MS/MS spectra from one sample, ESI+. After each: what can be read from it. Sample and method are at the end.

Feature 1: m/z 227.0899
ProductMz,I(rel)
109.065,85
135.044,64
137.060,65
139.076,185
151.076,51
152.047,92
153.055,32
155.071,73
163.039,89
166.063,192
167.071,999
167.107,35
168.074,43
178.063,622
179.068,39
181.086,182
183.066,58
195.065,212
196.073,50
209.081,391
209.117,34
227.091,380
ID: Likely formula C11H14O5 ([M+H]+, ion C11H15O5+). Observed at 2.1 min.
Fragment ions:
109.065 = C7H9O+ loss of C4H6O4
135.044 = C8H7O2+ loss of C3H8O3
137.060 = C8H9O2+ loss of C3H6O3
139.076 = C8H11O2+ loss of C3H4O3
151.076 = C9H11O2+ loss of C2H4O3
155.071 = C8H11O3+ loss of C3H4O2
163.039 = C9H7O3+ loss of C2H8O2
166.063 = C9H10O3+•
167.071 = C9H11O3+ loss of C2H4O2
178.063 = C10H10O3+•
181.086 = C10H13O3+ loss of CH2O2
183.066 = C9H11O4+ loss of C2H4O
195.065 = C10H11O4+ loss of CH4O
209.081 = C11H13O4+ loss of H2O
227.091 = C11H15O5+ (precursor)

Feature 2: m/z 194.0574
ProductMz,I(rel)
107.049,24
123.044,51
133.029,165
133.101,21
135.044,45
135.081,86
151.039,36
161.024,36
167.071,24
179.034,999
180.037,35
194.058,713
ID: Reads as calcium adduct ion (CaC4H14N2O4+). Observed at 2.2 min.

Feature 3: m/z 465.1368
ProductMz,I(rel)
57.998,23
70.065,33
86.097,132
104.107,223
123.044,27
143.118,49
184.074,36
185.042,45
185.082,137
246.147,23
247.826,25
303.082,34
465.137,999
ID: Small ions: 143.118 C7H15N2O+, 123.044 C7H7O2+, 104.107 C5H14NO+, 86.097 C5H12N+, 70.065 C4H8N+. Commonly read as 104.107 (choline), though other structures fit. No formula scored well. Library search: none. Observed at 2.2 min.

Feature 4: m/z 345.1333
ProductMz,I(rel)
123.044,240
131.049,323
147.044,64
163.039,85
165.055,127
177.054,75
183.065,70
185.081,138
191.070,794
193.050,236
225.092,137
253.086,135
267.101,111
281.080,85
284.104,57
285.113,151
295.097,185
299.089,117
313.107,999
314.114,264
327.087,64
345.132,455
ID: Composition C19H21O6+; not identified further. This scan alone may not settle the call. Observed at 2.2 min.
Fragment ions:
123.044 = C7H7O2+
131.049 = C9H7O+
147.044 = C9H7O2+ loss of C10H14O4
163.039 = C9H7O3+ loss of C10H14O3
165.055 = C9H9O3+ loss of C10H12O3
177.054 = C10H9O3+ loss of C9H12O3
183.065 = C9H11O4+ loss of C10H10O2
185.081 = C9H13O4+ loss of C10H8O2
191.070 = C11H11O3+ loss of C8H10O3
193.050 = C10H9O4+ loss of C9H12O2
225.092 = C15H13O2+ loss of C4H8O4
253.086 = C16H13O3+ loss of C3H8O3
267.101 = C17H15O3+ loss of C2H6O3
281.080 = C17H13O4+ loss of C2H8O2
285.113 = C17H17O4+ loss of C2H4O2
295.097 = C18H15O4+ loss of CH6O2
313.107 = C18H17O5+ loss of CH4O
314.114 = C18H18O5+•
345.132 = C19H21O6+ (precursor)

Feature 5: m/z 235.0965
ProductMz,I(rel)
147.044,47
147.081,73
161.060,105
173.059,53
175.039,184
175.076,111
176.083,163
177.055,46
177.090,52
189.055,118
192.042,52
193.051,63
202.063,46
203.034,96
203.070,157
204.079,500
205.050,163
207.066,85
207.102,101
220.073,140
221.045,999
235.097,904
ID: Composition C13H15O4+; not identified further. Observed at 2.2 min.
Chance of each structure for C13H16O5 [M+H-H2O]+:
15% Methyl 3,4,5-trimethoxycinnamate, COC(=O)C=Cc1cc(OC)c(OC)c(OC)c1
85% not listed
Fragment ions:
147.044 = C9H7O2+ loss of C4H8O2
147.081 = C10H11O+ loss of C3H4O3
161.060 = C10H9O2+ loss of C3H6O2
173.059 = C11H9O2+ loss of C2H6O2
175.039 = C10H7O3+ loss of C3H8O
175.076 = C11H11O2+ loss of C2H4O2
176.083 = C11H12O2+•
177.055 = C10H9O3+ loss of C3H6O
177.090 = C11H13O2+ loss of C2H2O2
189.055 = C11H9O3+ loss of C2H6O
193.051 = C10H9O4+ loss of C3H6
203.070 = C12H11O3+ loss of CH4O
204.079 = C12H12O3+•
205.050 = C11H9O4+ loss of C2H6
207.066 = C11H11O4+ loss of C2H4
207.102 = C12H15O3+ loss of CO
220.073 = C12H12O4+•
235.097 = C13H15O4+ (precursor)

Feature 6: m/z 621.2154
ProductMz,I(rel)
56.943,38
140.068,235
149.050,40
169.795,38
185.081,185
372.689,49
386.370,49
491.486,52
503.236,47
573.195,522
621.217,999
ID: Composition C28H38NaO14+; not identified further. This scan alone may not settle the call. Observed at 2.2 min.
Fragment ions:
185.081 = C9H13O4+
573.195 = C27H34NaO12+ loss of CH4O2
621.217 = C28H38NaO14+ (precursor)

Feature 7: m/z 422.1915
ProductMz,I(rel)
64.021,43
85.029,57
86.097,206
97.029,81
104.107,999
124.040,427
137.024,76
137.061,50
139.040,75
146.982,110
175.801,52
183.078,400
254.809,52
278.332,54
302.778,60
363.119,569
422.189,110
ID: A weak lead: LPC 8:0;O, C16H34NO8P, [M+Na]+. Observed at 2.2 min.
Fragment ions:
85.029 = C4H5O2+
86.097 = C5H12N+
97.029 = C5H5O2+
104.107 = C5H14NO+
124.040 = C6H6NO2+
137.024 = C7H5O3+
139.040 = C7H7O3+
146.982 = C2H5NaO4P+
363.119 = C13H25NaO8P+ loss of C3H9N
422.189 = C16H34NNaO8P+ (precursor)

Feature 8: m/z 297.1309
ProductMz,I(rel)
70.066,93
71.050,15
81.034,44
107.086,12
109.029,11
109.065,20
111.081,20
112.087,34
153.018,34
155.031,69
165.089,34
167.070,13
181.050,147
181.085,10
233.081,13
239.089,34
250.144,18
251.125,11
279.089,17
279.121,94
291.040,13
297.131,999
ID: Precursor loses H2O to 279.121, C5H8O4 to 165.089. Ranked ion formulas (unconfirmed): C11H17N6O4+ (score 0.86, explains 86%). If right, neutral C11H16N6O4, [M+H]+. Assuming C11H17N6O4+: fragment formulas: 279.121 C11H15N6O3+, 251.125 C10H15N6O2+, 239.089 C8H11N6O3+, 165.089 C6H9N6+, 153.018 C7H5O4+, 112.087 C5H10N3+, 111.081 C7H11O+, 109.065 C7H9O+, 109.029 C6H5O2+, 81.034 C5H5O+, 71.050 C4H7O+, 70.066 C4H8N+. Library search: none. Observed at 2.2 min.

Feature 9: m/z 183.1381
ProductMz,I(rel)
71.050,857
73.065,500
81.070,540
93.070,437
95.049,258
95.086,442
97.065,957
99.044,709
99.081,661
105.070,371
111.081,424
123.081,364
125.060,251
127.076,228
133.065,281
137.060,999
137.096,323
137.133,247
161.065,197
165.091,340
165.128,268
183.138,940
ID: Composition C11H19O2+; not identified further. Observed at 2.3 min.
Fragment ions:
71.050 = C4H7O+ loss of C7H12O
73.065 = C4H9O+ loss of C7H10O
81.070 = C6H9+ loss of C5H10O2
93.070 = C7H9+ loss of C4H10O2
95.049 = C6H7O+ loss of C5H12O
95.086 = C7H11+ loss of C4H8O2
97.065 = C6H9O+ loss of C5H10O
99.044 = C5H7O2+ loss of C6H12
99.081 = C6H11O+ loss of C5H8O
105.070 = C8H9+ loss of C3H10O2
111.081 = C7H11O+ loss of C4H8O
123.081 = C8H11O+ loss of C3H8O
125.060 = C7H9O2+ loss of C4H10
127.076 = C7H11O2+ loss of C4H8
137.096 = C9H13O+ loss of C2H6O
137.133 = C10H17+ loss of CH2O2
165.128 = C11H17O+ loss of H2O
183.138 = C11H19O2+ (precursor)

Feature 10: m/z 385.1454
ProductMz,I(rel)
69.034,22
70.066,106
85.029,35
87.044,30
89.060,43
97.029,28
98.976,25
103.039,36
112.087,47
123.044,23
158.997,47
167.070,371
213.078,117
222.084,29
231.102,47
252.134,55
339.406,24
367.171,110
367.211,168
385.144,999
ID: Small ions: 112.087 C5H10N3+, 103.039 C4H7O3+, 97.029 C5H5O2+, 89.060 C4H9O2+, 87.044 C4H7O2+, 85.029 C4H5O2+, 70.066 C4H8N+. Commonly read as 70.066 (proline immonium), though other structures fit. No formula scored well. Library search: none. Observed at 2.3 min.

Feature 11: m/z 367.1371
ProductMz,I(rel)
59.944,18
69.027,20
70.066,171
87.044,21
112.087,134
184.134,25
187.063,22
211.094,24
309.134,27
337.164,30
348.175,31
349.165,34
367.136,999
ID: Small ions: 112.087 C5H10N3+, 87.044 C4H7O2+, 70.066 C4H8N+. Commonly read as 70.066 (proline immonium), though other structures fit. No formula scored well. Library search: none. Observed at 2.3 min.

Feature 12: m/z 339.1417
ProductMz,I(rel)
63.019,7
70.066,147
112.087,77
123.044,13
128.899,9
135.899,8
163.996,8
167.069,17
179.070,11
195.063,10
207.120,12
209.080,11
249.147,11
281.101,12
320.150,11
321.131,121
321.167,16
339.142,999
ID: Precursor loses H2O to 321.131. Small ions: 123.044 C7H7O2+, 112.087 C5H10N3+, 70.066 C4H8N+. Commonly read as 70.066 (proline immonium), though other structures fit. Ranked ion formulas (unconfirmed): C13H19N6O5+ (score 0.41, explains 83%). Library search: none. Observed at 2.3 min.

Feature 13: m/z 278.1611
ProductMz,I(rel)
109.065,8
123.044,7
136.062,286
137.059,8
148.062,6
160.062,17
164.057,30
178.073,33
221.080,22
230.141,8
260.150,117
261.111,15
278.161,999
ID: Ion formula probably C13H20N5O2+. Observed at 2.3 min.
Chance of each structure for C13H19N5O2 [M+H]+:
11% CCCC=CC(O)C(CO)n1cnc2c(N)ncnc21 (in silico)
89% not listed
Fragment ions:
136.062 = C5H6N5+ loss of C8H14O2
160.062 = C7H6N5+ loss of C6H14O2
164.057 = C6H6N5O+ loss of C7H14O
178.073 = C7H8N5O+ loss of C6H12O
260.150 = C13H18N5O+ loss of H2O
278.161 = C13H20N5O2+ (precursor)

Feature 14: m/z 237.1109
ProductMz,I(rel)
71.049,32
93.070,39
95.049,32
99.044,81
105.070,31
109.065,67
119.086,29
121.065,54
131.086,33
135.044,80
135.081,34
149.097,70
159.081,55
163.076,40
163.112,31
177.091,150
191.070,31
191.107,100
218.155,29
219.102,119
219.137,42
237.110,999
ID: Precursor loses CH2O2 to 191.107, C2H6O to 191.070, C2H4O2 to 177.091, C5H8O4 to 105.070. Small ions: 163.112 C11H15O+, 149.097 C10H13O+, 135.081 C9H11O+, 131.086 C10H11+, 121.065 C8H9O+, 119.086 C9H11+, 109.065 C7H9O+, 105.070 C8H9+, 99.044 C5H7O2+, 95.049 C6H7O+, 93.070 C7H9+, 71.049 C4H7O+. Ranked ion formulas (unconfirmed): C8H18ClN4O2+ (score 0.09, explains 88%). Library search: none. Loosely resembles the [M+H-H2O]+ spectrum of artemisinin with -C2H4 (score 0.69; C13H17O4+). Observed at 2.3 min.

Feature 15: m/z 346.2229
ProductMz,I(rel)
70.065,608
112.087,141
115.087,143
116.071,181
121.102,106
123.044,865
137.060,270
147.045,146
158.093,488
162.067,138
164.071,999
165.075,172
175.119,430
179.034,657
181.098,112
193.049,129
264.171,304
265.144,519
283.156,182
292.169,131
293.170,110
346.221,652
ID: Ion formula probably C17H32NO6+. This spectrum alone may not be enough to confirm it. Observed at 2.4 min.
Fragment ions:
123.044 = C7H7O2+
137.060 = C8H9O2+
147.045 = C9H7O2+ loss of C8H25NO4
162.067 = C10H10O2+•
164.071 = C9H10NO2+ loss of C8H22O4
179.034 = C9H7O4+ loss of C8H25NO2
265.144 = C15H21O4+ loss of C2H11NO2
346.221 = C17H32NO6+ (precursor)

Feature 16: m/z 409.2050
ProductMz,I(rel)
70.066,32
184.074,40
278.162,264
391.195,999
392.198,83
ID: Precursor loses H2O to 391.195. No formula scored well. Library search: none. Observed at 2.4 min.

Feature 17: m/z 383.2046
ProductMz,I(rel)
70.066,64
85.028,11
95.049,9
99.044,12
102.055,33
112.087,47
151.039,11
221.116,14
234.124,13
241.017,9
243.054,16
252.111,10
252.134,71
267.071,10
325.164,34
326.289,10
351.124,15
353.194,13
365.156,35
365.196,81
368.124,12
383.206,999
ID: Precursor loses H2O to 365.196, CH2O to 353.194. Small ions: 112.087 C5H10N3+, 102.055 C4H8NO2+, 85.028 C4H5O2+, 70.066 C4H8N+. Commonly read as 70.066 (proline immonium), though other structures fit. Ranked ion formulas (unconfirmed): C14H32N4O6P+ (score 0.16, explains 72%). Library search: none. Observed at 2.4 min.

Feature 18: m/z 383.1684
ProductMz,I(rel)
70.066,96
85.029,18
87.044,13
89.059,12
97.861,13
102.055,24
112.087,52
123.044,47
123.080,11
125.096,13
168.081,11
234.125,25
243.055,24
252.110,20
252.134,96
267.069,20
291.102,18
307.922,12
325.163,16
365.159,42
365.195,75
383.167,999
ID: Precursor loses H2O to 365.159. Small ions: 123.044 C7H7O2+, 112.087 C5H10N3+, 102.055 C4H8NO2+, 89.059 C4H9O2+, 87.044 C4H7O2+, 85.029 C4H5O2+, 70.066 C4H8N+. Commonly read as 70.066 (proline immonium), though other structures fit. No formula scored well. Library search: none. Observed at 2.4 min.

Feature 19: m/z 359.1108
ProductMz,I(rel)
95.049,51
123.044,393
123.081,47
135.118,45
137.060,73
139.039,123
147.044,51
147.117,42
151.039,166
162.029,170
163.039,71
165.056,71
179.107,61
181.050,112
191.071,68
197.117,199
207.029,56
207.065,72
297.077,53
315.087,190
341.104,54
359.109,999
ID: Small ions: 147.117 C11H15+, 139.039 C7H7O3+, 135.118 C10H15+, 123.081 C8H11O+, 123.044 C7H7O2+, 95.049 C6H7O+. No formula scored well. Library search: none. Observed at 2.4 min.

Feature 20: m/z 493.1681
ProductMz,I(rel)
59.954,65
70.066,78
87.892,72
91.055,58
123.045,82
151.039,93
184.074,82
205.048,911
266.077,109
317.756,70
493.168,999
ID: Likely formula C22H30O11 ([M+Na]+, ion C22H30NaO11+). Observed at 2.4 min.
Chance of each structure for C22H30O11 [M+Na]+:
17% COc1cc(C(O)C(CO)Oc2c(OC)cc(C(O)C(O)CO)cc2OC)cc(OC)c1O (in silico)
83% not listed
Fragment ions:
91.055 = C7H7+
123.045 = C7H7O2+
151.039 = C8H7O3+
205.048 = C9H10NaO4+
266.077 = C11H15NaO6+•
493.168 = C22H30NaO11+ (precursor)

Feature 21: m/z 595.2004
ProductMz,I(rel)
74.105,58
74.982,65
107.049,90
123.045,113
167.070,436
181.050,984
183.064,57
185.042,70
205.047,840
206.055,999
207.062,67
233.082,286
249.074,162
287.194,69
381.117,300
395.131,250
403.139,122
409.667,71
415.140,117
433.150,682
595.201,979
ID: Likely formula C26H36O14 ([M+Na]+, ion C26H36NaO14+). This scan alone may not settle the call. Observed at 2.4 min.
Chance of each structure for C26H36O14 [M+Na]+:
16% COc1cc(CO)cc(OC)c1OC(CO)C(O)c1cc(OC)c(OC2OC(CO)C(O)C(O)C2O)c(OC)c1 (in silico)
84% not listed
Fragment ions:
107.049 = C7H7O+
123.045 = C7H7O2+
167.070 = C9H11O3+
181.050 = C9H9O4+
185.042 = C6H10NaO5+
205.047 = C9H10NaO4+
206.055 = C9H11NaO4+•
207.062 = C9H12NaO4+
233.082 = C13H13O4+
249.074 = C11H14NaO5+
395.131 = C17H24NaO9+
595.201 = C26H36NaO14+ (precursor)

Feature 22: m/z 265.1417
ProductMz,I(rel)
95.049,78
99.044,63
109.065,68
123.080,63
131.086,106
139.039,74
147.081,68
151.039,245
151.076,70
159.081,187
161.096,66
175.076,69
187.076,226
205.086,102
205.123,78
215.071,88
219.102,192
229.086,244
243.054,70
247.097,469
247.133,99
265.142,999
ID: Ion formula probably C13H22NaO4+. This ion alone may not settle the call. Observed at 2.4 min.

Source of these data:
Mass spectrometer: Q Exactive
Method: C18 RP-UHPLC Q Exactive positive
Run type: blank
Title: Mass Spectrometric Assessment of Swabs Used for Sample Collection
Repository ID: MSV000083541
